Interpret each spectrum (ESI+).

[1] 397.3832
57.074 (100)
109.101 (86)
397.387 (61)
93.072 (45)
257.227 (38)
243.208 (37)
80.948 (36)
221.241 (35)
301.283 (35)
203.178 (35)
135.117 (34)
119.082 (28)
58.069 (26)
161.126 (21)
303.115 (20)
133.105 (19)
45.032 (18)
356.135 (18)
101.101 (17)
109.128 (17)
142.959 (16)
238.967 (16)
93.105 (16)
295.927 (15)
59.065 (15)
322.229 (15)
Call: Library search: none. No formula scored well. Small ions: 135.117 C10H15+, 109.101 C8H13+. RT = 12.0 min

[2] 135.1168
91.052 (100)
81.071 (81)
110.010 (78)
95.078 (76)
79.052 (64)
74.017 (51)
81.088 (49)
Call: Best ion formula, uncertain: C10H15+. Possibly formed in the source. Much of the strong signal is not assigned to this ion. RT = 11.8 min

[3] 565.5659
310.310 (100) <C20H40NO+>
282.278 (86) <C18H36NO+>
299.311 (44)
309.324 (29) <C20H41N2+>
281.290 (29)
327.335 (19) <C20H43N2O+>
309.278 (14) <C20H37O2+>
43.018 (12) <C2H3O+>
282.325 (11)
289.186 (11)
311.229 (10)
483.238 (9)
309.364 (8)
278.266 (8)
299.359 (7)
327.375 (7)
234.865 (7)
43.034 (7)
452.305 (7)
546.890 (6)
325.215 (6)
311.361 (6)
106.094 (6)
412.002 (6)
304.948 (6)
232.855 (6)
94.969 (6)
272.334 (6)
Call: Best ion formula, uncertain: C36H73N2O2+. A better scan would help confirm this. (p = 0.82). RT = 11.9 min.
Chance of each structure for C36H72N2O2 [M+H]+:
0.27 N-[2-(hexadecanoylamino)ethyl]octadecanamide, CCCCCCCCCCCCCCCCCC(=O)NCCNC(=O)CCCCCCCCCCCCCCC
0.08 N-[4-(hexadecanoylamino)butyl]hexadecanamide, CCCCCCCCCCCCCCCC(=O)NCCCCNC(=O)CCCCCCCCCCCCCCC
0.65 other

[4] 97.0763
56.050 (100) <C3H6N+ loss of C2H3N>
55.985 (16)
40.909 (14)
89.933 (14)
90.074 (13)
63.892 (12)
Call: Best ion formula, uncertain: C5H9N2+. (p = 0.82). RT = 12.2 min

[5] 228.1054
106.065 (100) <C7H8N+>
168.045 (13)
90.978 (11)
106.109 (10)
170.047 (9)
186.069 (9)
78.990 (8)
93.058 (7)
220.155 (5)
46.015 (4)
77.035 (4)
Call: C11H18NO2S+; most likely C11H17NO2S as [M+H]+. No structure assigned. A better scan would help confirm this. (p = 0.70). RT = 12.1 min.
Chance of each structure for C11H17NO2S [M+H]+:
0.11 N-(2-propan-2-ylsulfonylethyl)aniline, CC(C)S(=O)(=O)CCNc1ccccc1
0.89 other

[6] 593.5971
310.311 (100) <C20H40NO+>
327.328 (49)
309.333 (14)
593.604 (13)
431.452 (9)
308.318 (6)
575.268 (6)
205.857 (5)
262.919 (4)
286.983 (3)
127.949 (3)
Call: C38H77N2O2+; most likely C38H76N2O2 as [M+H]+. No structure assigned. A better scan would help confirm this. (p = 0.78). RT = 12.0 min.
Chance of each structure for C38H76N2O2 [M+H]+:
0.31 CCCCCCCCCCCCCCCCCC(=O)NCCNC(=O)CCCCCCCCCCCCCCCCC
0.03 CC(C)CCCCCCCCCCCCCCC(=O)NCCNC(=O)CCCCCCCCCCCCCCC(C)C
0.66 other

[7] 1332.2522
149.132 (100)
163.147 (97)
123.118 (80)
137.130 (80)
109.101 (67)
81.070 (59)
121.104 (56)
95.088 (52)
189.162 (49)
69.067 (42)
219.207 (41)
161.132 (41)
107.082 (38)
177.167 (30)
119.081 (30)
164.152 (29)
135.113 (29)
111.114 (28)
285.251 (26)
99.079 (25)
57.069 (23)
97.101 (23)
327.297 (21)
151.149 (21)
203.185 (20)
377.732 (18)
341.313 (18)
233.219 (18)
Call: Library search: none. No formula scored well. Small ions: 161.132 C12H17+, 149.132 C11H17+, 109.101 C8H13+, 97.101 C7H13+, 81.070 C6H9+, 57.069 C4H9+. RT = 12.2 min

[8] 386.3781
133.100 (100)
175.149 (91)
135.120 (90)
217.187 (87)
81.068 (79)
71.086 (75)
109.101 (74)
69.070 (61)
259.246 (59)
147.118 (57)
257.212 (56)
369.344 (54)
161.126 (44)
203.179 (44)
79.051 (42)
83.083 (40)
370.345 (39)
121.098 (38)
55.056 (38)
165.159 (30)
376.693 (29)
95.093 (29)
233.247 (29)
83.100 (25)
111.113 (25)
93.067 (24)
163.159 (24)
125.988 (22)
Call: The ion is C27H48N+. Much of the strong signal is not assigned to this ion. RT = 11.8 min

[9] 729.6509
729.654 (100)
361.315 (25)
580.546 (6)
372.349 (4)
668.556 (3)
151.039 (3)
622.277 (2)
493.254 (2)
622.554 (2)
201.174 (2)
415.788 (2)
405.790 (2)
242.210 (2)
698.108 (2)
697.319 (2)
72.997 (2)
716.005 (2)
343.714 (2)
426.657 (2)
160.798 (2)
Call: The ion is C49H86NaO2+. Another ion of the same compound would help confirm this. RT = 12.2 min

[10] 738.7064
383.365 (100) <C28H47+>
369.360 (25)
217.196 (20) <C16H25+>
111.114 (18)
383.415 (17)
81.069 (14) <C6H9+>
161.137 (13)
147.111 (13)
287.283 (13)
367.364 (11)
722.979 (11)
72.088 (10)
243.230 (10) <C15H31O2+>
135.120 (8)
221.919 (8)
149.132 (8) <C11H17+>
259.235 (7)
111.135 (7)
370.351 (7)
466.815 (7)
370.399 (7)
189.160 (7)
98.074 (7)
384.257 (6)
177.123 (6)
261.246 (6)
154.875 (6)
77.958 (6)
Call: Best ion formula, uncertain: C50H92NO2+. Class: Steroids and steroid derivatives. (p = 0.84). RT = 11.9 min

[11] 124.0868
42.034 (100) <C2H4N+ loss of C4H6N2>
53.041 (18)
83.059 (15) <C4H7N2+ loss of C2H3N>
43.048 (13)
Call: [M+H]+ of C6H9N3, probably 3,3'-Iminobispropanenitrile, N#CCCNCCC#N. Class: Organonitrogen compounds. (p = 0.90). RT = 12.2 min.
Chance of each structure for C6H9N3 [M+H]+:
0.90 3,3'-Iminobispropanenitrile, N#CCCNCCC#N
0.03 2,5-dimethylpyrimidin-4-amine, Cc1ncc(C)c(N)n1
0.07 other

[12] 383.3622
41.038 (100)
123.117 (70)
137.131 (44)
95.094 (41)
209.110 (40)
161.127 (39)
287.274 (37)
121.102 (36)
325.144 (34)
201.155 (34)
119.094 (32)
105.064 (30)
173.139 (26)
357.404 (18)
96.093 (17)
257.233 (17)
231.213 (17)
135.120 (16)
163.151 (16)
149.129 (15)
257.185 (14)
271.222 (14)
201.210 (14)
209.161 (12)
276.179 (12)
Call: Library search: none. Formula candidates: C23H47N2O2+ (score 0.39, explains 64%). Small ions: 123.117 C9H15+, 121.102 C9H13+, 105.064 C3H9N2O2+, 41.038 C3H5+. RT = 11.9 min

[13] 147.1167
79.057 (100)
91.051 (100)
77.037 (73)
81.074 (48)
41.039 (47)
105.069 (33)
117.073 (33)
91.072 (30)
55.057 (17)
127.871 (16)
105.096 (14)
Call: Best ion formula, uncertain: C11H15+. Much of the strong signal is not assigned to this ion. RT = 11.8 min

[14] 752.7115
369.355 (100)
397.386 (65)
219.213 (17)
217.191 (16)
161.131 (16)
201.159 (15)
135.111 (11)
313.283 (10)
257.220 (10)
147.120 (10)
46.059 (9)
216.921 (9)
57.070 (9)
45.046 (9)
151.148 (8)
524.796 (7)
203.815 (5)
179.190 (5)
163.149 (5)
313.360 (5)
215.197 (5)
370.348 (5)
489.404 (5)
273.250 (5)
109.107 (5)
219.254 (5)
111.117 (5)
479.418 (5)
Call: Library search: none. No formula scored well. Small ions: 151.148 C11H19+, 57.070 C4H9+. RT = 12.0 min

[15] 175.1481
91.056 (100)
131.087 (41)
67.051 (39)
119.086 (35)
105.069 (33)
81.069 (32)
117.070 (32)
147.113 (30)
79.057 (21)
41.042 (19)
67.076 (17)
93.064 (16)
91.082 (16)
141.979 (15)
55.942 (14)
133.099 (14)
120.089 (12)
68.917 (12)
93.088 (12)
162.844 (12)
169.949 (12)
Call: Best ion formula, uncertain: C13H19+. RT = 11.9 min

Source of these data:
Preparation in this study: Urine frozen at -80 C; analysed by Q-TOF LC-MS/MS in positive mode; pooled group samples injected at two volumes.
Run type: pooled QC
Method: Q-TOF LC-MS/MS positive mode
Dataset: Metabolomics Workbench ST000329 - GNPS - Minimal change disease and focal segmental sclerosis in urine
Keywords: Metabolomics Workbench, ST000329, Metabolomics
